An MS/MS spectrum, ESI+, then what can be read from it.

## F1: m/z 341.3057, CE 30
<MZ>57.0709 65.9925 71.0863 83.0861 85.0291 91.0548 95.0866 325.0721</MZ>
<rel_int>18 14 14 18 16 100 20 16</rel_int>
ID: Best ion formula, uncertain: C21H41O3+. (p = 0.82) The spectrum may be mixed. RT = 61 s.
Annotated peaks: 57.0709: C4H9+ | 71.0863: C5H11+ | 83.0861: C6H11+ | 85.0291: C4H5O2+ | 91.0548: C7H7+ | 95.0866: C7H11+
Candidates for C21H40O3 [M+H]+, with the chance of each: Eicosanoic acid, 11-oxo-, methyl ester, CCCCCCCCCC(=O)CCCCCCCCCC(=O)OC (0.08) | CCCCCCCCCC(=O)CC(=O)CCCCC(O)CCCC (in silico) (0.04) | methyl 9-oxoicosanoate, CCCCCCCCCCCC(=O)CCCCCCCC(=O)OC (0.03) | none of these (0.85)

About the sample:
Sample origin: Homo sapiens
MS platform: Thermo Q Exactive Orbitrap
Sample metadata: material: melanoma cells; strain: A375; extract: methanol; method: positive ion mode, C18 reversed phase; chromatography: Reversed phase; Phenomenex Kinetex C18 (30 x 2.1mm,1.7 um)
Dataset: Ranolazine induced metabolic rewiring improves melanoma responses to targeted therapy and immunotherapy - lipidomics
